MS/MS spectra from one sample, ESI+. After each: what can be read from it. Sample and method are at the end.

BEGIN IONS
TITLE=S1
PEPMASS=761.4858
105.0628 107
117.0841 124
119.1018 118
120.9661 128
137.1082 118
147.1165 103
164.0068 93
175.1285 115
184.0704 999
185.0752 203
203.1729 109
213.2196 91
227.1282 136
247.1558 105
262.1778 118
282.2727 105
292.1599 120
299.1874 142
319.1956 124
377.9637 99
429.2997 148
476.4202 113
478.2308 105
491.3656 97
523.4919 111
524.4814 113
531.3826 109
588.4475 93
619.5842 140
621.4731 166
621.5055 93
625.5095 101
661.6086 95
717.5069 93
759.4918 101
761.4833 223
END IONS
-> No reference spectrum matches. No confident formula. Small ions: 147.1165 C11H15+, 137.1082 C8H13N2+. Retention 10.7 min.

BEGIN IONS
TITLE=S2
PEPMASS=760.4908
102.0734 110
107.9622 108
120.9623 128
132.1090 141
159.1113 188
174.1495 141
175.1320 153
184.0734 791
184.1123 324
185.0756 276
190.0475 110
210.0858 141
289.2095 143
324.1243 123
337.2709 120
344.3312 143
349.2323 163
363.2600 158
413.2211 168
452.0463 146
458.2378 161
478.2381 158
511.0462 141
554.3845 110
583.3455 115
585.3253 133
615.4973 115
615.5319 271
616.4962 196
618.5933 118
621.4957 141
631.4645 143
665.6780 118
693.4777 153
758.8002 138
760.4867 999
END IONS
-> Best ion formula, uncertain: C43H71NO8P+. (p = 0.57). Retention 10.8 min.
Peaks: 174.1495: C9H20NO2+; 175.1320: C9H19O3+; 184.1123: C13H14N+; 190.0475: C3H13NO6P+; 324.1243: C19H18NO4+; 337.2709: C21H37O3+; 344.3312: C24H42N+; 413.2211: C25H34O3P+; 615.4973: C39H67O5+ loss of C4H4NO3P; 615.5319: C40H71O4+ loss of C3NO4P; 693.4777: C40H70O7P+ loss of C3HNO; 760.4867: precursor

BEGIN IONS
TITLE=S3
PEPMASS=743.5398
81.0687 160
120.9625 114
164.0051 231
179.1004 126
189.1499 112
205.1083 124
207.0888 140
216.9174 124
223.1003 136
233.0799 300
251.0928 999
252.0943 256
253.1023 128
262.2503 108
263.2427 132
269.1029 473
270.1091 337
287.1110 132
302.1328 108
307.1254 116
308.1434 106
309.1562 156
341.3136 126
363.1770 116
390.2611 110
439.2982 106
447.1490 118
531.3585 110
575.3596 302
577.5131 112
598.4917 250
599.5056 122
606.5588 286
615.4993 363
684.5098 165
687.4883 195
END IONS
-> Best ion formula, uncertain: C41H77NO8P+. What was isolated is the M+1 isotope of that ion. (p = 0.51). Retention 11.2 min.

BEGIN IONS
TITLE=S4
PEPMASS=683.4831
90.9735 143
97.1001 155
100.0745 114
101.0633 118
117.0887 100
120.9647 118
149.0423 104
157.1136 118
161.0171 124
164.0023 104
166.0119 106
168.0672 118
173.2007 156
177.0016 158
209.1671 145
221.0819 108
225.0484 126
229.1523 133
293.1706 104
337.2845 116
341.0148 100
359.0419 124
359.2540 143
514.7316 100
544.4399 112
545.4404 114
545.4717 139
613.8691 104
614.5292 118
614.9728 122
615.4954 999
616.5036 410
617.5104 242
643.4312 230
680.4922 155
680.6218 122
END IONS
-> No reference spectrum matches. No confident formula. Small ions: 173.2007 C10H25N2+, 97.1001 C7H13+. Retention 11.3 min.

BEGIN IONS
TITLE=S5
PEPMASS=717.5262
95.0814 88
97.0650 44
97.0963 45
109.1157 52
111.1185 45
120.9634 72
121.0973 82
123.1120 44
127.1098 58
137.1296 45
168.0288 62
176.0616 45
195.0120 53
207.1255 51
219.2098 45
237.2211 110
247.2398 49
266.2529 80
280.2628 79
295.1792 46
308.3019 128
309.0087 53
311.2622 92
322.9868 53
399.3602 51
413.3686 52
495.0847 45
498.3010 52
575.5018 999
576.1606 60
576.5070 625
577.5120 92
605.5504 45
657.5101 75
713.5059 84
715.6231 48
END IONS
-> Tentatively the lipid PE 34:2 (C39H74NO8P, [M+H]+). What was isolated is the M+1 isotope of that ion. (p = 0.52). Retention 12.1 min.

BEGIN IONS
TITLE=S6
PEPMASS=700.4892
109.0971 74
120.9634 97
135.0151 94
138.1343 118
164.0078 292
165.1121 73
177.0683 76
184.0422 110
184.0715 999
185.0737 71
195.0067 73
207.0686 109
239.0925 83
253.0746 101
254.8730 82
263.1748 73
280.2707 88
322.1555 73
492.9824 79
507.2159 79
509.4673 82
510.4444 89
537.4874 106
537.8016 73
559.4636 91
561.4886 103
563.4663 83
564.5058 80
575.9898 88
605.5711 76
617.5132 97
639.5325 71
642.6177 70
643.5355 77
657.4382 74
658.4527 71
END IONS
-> Best ion formula, uncertain: C36H72NNaO8P+. Another ion of the same compound would help confirm this. (p = 0.81). Retention 13.1 min.
Peaks: 164.0078: C2H8NNaO4P+; 165.1121: C7H17O4+

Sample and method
Organism listed for the study: Homo sapiens
Instrument: maXis
Preparation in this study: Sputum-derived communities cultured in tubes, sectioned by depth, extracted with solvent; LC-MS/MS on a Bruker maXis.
Material: sputum culture section
Treatment: untreated
Study: 3D WinCF Tubes
